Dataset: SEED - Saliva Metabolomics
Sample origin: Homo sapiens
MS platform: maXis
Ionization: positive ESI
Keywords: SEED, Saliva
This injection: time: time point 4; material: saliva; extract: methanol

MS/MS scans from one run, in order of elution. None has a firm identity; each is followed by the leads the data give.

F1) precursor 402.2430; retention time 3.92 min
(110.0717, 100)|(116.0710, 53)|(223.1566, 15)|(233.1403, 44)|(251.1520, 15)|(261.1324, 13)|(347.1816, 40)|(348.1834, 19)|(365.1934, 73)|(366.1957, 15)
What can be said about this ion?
By mass alone: 116.0710 C5H10NO2+.

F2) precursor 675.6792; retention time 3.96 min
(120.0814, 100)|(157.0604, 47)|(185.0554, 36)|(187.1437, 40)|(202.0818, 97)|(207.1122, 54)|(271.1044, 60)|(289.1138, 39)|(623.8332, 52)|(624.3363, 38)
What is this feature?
No confident match or formula.

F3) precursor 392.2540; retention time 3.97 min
(70.0673, 6)|(86.0967, 18) (C5H12N+)|(120.0807, 100) (C8H10N+)|(121.0839, 5)|(123.1190, 4)|(195.1132, 3)|(202.1025, 3)|(233.1634, 21)|(234.1673, 10)|(245.1895, 4)
Annotation?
Tentatively Phe-Leu-Ile, CCC(C)C(NC(=O)C(CC(C)C)NC(=O)C(N)Cc1ccccc1)C(=O)O or a related isomer (C21H33N3O4, [M+H]+). Likely class: Polypeptides. This scan alone may not settle the call.

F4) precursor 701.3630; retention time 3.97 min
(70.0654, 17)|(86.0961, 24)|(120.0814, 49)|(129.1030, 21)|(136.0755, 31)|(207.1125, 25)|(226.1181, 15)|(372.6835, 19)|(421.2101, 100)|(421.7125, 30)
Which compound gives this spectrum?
By mass alone: 86.0961 C5H12N+, 70.0654 C4H8N+. Possible markers: 70.0654 (proline immonium).

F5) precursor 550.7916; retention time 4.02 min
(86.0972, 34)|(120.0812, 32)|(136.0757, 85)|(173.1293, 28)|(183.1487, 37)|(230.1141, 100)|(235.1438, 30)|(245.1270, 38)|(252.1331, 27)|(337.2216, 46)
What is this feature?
By mass alone: 86.0972 C5H12N+. Possible markers: 86.0972 (leucine or isoleucine immonium).

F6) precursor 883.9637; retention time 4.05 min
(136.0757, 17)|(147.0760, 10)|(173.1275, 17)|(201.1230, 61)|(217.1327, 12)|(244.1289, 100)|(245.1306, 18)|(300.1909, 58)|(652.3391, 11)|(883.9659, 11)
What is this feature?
By mass alone: 147.0760 C5H11N2O3+.

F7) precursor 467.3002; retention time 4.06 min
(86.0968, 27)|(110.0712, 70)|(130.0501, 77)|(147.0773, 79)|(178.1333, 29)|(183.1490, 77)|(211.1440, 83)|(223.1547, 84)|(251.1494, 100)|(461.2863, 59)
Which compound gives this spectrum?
By mass alone: 86.0968 C5H12N+. Possible markers: 86.0968 (leucine or isoleucine immonium).

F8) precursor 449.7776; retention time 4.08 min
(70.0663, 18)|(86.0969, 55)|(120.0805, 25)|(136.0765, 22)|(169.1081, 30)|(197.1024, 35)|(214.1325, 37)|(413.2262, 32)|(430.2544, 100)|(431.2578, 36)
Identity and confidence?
By mass alone: 86.0969 C5H12N+, 70.0663 C4H8N+. Possible markers: 86.0969 (leucine or isoleucine immonium), 70.0663 (proline immonium).
